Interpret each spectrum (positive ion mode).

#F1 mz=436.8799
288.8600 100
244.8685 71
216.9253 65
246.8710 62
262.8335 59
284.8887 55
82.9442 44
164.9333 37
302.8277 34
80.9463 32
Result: Reads as inorganic or metal-containing ion. Elutes at 1.2 min.

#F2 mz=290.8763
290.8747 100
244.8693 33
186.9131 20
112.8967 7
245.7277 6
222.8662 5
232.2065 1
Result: Reads as inorganic or metal-containing ion. Elutes at 1.2 min.

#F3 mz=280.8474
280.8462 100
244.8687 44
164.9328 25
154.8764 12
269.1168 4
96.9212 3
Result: Reads as inorganic or metal-containing ion. Elutes at 1.2 min.

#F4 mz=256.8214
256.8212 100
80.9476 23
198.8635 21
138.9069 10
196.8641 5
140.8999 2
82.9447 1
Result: Reads as inorganic or metal-containing ion. Elutes at 1.2 min.

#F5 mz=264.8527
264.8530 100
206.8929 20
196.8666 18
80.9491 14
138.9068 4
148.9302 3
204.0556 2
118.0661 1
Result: Reads as inorganic or metal-containing ion. Elutes at 1.3 min.

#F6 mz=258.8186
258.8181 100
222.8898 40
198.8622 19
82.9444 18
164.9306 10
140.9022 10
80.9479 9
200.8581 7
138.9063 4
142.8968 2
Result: Reads as inorganic or metal-containing ion. Elutes at 1.3 min.

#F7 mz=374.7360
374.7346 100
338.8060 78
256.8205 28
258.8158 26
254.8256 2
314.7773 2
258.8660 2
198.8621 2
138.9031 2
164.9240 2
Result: Reads as inorganic or metal-containing ion. Elutes at 1.3 min.

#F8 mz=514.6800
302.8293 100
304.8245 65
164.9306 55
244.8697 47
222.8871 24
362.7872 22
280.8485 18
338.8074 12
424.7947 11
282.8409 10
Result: Reads as inorganic or metal-containing ion. Elutes at 1.3 min.

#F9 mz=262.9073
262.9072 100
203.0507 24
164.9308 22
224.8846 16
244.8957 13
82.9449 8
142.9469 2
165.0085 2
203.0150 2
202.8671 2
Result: Reads as inorganic or metal-containing ion. Elutes at 1.3 min.

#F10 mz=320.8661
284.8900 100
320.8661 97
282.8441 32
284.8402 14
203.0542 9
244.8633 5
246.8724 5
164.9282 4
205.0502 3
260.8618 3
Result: Reads as inorganic or metal-containing ion. Elutes at 1.4 min.

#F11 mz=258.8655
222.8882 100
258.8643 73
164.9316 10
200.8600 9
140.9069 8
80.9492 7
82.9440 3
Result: Reads as inorganic or metal-containing ion. Elutes at 1.4 min.

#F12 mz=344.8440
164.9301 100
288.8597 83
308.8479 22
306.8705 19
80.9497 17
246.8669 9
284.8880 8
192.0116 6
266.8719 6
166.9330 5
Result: Reads as inorganic or metal-containing ion. Elutes at 1.4 min.

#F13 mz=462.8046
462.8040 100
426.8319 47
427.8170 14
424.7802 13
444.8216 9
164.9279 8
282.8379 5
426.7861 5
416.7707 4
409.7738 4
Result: Reads as inorganic or metal-containing ion. Elutes at 1.4 min.

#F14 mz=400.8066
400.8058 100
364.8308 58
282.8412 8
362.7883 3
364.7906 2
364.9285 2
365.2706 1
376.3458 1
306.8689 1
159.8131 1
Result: Reads as inorganic or metal-containing ion. This scan alone may not settle the call. Elutes at 1.5 min.

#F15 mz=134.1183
98.0977 100 C6H12N+ (loss of 2 H2O)
134.1194 85 C6H16NO2+ precursor
72.0809 49 C4H10N+ (loss of C2H6O2)
58.0654 20 C3H8N+ (loss of C3H8O2)
102.0913 15 C5H12NO+ (loss of CH4O)
69.9835 12
91.0572 12
92.0576 11
116.1094 5
56.0480 3
Result: Likely Diisopropanolamine, CC(O)CNCC(C)O (C6H15NO2, [M+H]+). Likely class: Organooxygen compounds. This scan alone may not settle the call. Elutes at 1.5 min.
Candidates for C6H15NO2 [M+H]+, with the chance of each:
  Diisopropanolamine, CC(O)CNCC(C)O: 0.84
  none of these: 0.16

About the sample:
Source: Mus musculus
Mass spectrometer: 6545 Q-TOF LC/MS
Run details: treatment: sham (no EV treatment); material: bronchoalveolar lavage fluid; health: ARDS model; latitude and longitude as deposited: 40.00 N, 83.02 W; extract: chloroform-methanol-water (1:3:1)
Study: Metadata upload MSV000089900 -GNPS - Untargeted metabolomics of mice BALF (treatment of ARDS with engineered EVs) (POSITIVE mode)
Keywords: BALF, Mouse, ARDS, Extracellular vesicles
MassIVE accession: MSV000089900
